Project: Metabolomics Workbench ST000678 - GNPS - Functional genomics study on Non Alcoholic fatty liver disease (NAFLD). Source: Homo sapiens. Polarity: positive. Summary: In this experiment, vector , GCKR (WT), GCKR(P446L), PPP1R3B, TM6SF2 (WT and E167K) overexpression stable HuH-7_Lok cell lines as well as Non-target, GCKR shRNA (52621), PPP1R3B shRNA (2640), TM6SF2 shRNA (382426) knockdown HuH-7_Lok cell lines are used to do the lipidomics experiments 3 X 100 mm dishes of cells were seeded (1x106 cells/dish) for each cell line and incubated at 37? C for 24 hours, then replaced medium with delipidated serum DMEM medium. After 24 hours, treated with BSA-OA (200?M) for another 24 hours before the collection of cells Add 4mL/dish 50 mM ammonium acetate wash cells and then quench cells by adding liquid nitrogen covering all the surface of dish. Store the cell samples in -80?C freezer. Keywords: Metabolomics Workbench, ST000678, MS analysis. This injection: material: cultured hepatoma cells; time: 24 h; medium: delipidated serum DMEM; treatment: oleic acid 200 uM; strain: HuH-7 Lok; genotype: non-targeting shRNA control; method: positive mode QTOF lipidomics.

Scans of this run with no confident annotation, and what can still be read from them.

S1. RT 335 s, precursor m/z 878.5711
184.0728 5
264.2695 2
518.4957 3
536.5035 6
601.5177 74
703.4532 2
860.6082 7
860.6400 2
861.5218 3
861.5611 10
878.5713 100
Ion C45H85NO13P+, likely [M+NH4]+ of C45H81O13P; structure open. Class: Glycerophospholipids. Estimated probability 0.87.
Annotated peaks: m/z 184.0728 C5H15NO4P+ | m/z 518.4957 C34H64NO2+ | m/z 536.5035 C34H66NO3+ | m/z 601.5177 C39H69O4+ | m/z 878.5713 C45H85NO13P+ (precursor)

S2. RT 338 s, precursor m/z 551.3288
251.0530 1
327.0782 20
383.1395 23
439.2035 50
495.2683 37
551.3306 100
[M+H]+ of C34H47O4P; best candidate, uncertain: bis(2,4-ditert-butylphenyl) phenyl phosphate, CC(C)(C)c1ccc(OP(=O)(Oc2ccccc2)Oc2ccc(C(C)(C)C)cc2C(C)(C)C)c(C(C)(C)C)c1. Class: Organic phosphoric acids and derivatives. Estimated probability 0.55.
Annotated peaks: m/z 327.0782 C18H16O4P+ | m/z 383.1395 C22H24O4P+ | m/z 439.2035 C26H32O4P+ | m/z 495.2683 C30H40O4P+ (C4H8 lost) | m/z 551.3306 C34H48O4P+ (precursor)
Ranked candidates for C34H47O4P [M+H]+: bis(2,4-ditert-butylphenyl) phenyl phosphate, CC(C)(C)c1ccc(OP(=O)(Oc2ccccc2)Oc2ccc(C(C)(C)C)cc2C(C)(C)C)c(C(C)(C)C)c1: 0.55 | something else: 0.45

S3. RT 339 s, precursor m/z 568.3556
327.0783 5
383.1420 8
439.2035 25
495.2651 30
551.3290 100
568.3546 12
Ion C34H51NO4P+, likely [M+NH4]+ of C34H47O4P; structure open. Estimated probability 0.90.
Annotated peaks: m/z 327.0783 C18H16O4P+ | m/z 383.1420 C22H24O4P+ | m/z 439.2035 C26H32O4P+ | m/z 495.2651 C30H40O4P+ (C4H11N lost) | m/z 551.3290 C34H48O4P+ (NH3 lost) | m/z 568.3546 C34H51NO4P+ (precursor)
Ranked candidates for C34H47O4P [M+NH4]+: bis(2,4-ditert-butylphenyl) phenyl phosphate, CC(C)(C)c1ccc(OP(=O)(Oc2ccccc2)Oc2ccc(C(C)(C)C)cc2C(C)(C)C)c(C(C)(C)C)c1: 0.22 | CC(C)(C)c1ccc(OP(=O)(Oc2ccc(C(C)(C)C)cc2)Oc2ccc(C(C)(C)C)cc2C(C)(C)C)cc1 (in silico): 0.12 | something else: 0.66

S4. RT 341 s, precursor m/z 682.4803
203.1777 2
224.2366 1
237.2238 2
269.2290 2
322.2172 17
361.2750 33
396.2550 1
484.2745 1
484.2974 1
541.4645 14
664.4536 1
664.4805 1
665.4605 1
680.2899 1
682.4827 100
Ion formula probably C38H69NO7P+.
Annotated peaks: m/z 322.2172 C22H28NO+ | m/z 361.2750 C23H37O3+ | m/z 541.4645 C36H61O3+ | m/z 682.4827 C38H69NO7P+ (precursor)

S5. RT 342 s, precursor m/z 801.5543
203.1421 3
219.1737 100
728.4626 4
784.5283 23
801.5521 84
[M+NH4]+ of C48H69N3O6; best candidate, uncertain: Irganox 3114, CC(C)(C)c1cc(Cn2c(=O)n(Cc3cc(C(C)(C)C)c(O)c(C(C)(C)C)c3)c(=O)n(Cc3cc(C(C)(C)C)c(O)c(C(C)(C)C)c3)c2=O)cc(C(C)(C)C)c1O. Class: Benzene and substituted derivatives. Estimated probability 0.65.
Annotated peaks: m/z 219.1737 C15H23O+ | m/z 784.5283 C48H70N3O6+ (NH3 lost) | m/z 801.5521 C48H73N4O6+ (precursor)
Ranked candidates for C48H69N3O6 [M+NH4]+: Irganox 3114, CC(C)(C)c1cc(Cn2c(=O)n(Cc3cc(C(C)(C)C)c(O)c(C(C)(C)C)c3)c(=O)n(Cc3cc(C(C)(C)C)c(O)c(C(C)(C)C)c3)c2=O)cc(C(C)(C)C)c1O: 0.65 | something else: 0.35

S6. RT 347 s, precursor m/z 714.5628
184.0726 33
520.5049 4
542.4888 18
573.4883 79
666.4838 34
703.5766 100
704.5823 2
Ion formula probably C38H79N2NaO6P+. What was isolated is the M+1 isotope of that ion.

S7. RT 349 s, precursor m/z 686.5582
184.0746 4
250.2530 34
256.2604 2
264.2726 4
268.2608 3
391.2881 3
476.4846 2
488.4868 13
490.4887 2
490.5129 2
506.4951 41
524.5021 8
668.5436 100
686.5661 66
Precursor loses H2O to 668.5436, C6H12O6 to 506.4951.

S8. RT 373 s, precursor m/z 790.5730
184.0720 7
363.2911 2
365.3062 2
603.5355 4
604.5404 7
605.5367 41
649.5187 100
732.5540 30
Ion formula probably C46H81NO7P+. This scan alone may not settle the call. Estimated probability 0.66.
Annotated peaks: m/z 184.0720 C5H15NO4P+ | m/z 603.5355 C39H71O4+ | m/z 604.5404 C35H75NO4P+

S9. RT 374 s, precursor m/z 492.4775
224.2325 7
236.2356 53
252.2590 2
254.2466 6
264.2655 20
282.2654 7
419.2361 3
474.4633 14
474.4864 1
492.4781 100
A weak lead: Cer 32:1;O2, C32H63NO3, [M+H-H2O]+. Another ion of the same compound would help confirm this. Estimated probability 0.53.
Annotated peaks: m/z 236.2356 C16H30N+ | m/z 254.2466 C16H32NO+ | m/z 492.4781 C32H62NO2+ (precursor)

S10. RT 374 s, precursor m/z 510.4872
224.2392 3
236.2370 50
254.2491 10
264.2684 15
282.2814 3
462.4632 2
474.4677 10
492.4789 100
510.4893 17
A weak lead: Cer 32:1;O2, C32H63NO3, [M+H]+. Estimated probability 0.65.
Annotated peaks: m/z 236.2370 C16H30N+ | m/z 254.2491 C16H32NO+ | m/z 264.2684 C18H34N+ | m/z 474.4677 C32H60NO+ (2 H2O lost) | m/z 492.4789 C32H62NO2+ (H2O lost) | m/z 510.4893 C32H64NO3+ (precursor)

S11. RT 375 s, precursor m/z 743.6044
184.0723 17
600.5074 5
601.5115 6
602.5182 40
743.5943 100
Likely the lipid SM 37:2;O2 (C42H83N2O6P, [M+H]+). This scan alone may not settle the call. Estimated probability 0.74.
Annotated peaks: m/z 184.0723 C5H15NO4P+

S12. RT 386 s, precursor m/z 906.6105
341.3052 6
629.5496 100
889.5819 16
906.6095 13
A weak lead: PI 38:3, C47H85O13P, [M+NH4]+. Estimated probability 0.50.
Annotated peaks: m/z 341.3052 C21H41O3+ | m/z 629.5496 C41H73O4+ | m/z 889.5819 C47H86O13P+ (NH3 lost) | m/z 906.6095 C47H89NO13P+ (precursor)

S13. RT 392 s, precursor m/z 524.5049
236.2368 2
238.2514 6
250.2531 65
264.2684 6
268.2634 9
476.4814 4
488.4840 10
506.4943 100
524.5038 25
A weak lead: Cer 33:1;O2, C33H65NO3, [M+H]+. Estimated probability 0.52.
Annotated peaks: m/z 238.2514 C16H32N+ | m/z 250.2531 C17H32N+ | m/z 264.2684 C18H34N+ | m/z 268.2634 C17H34NO+ | m/z 488.4840 C33H62NO+ (2 H2O lost) | m/z 506.4943 C33H64NO2+ (H2O lost) | m/z 524.5038 C33H66NO3+ (precursor)

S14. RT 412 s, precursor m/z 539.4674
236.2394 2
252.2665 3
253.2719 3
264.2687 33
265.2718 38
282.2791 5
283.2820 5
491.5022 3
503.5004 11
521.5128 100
Ion formula probably C33H63O5+. Much of the strong signal is not assigned to this ion.

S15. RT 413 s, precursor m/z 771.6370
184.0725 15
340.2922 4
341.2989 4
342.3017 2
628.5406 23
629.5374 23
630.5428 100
A weak lead: SM 39:2;O2, C44H87N2O6P, [M+H]+. Estimated probability 0.54.
Annotated peaks: m/z 184.0725 C5H15NO4P+ | m/z 628.5406 C37H75NO4P+
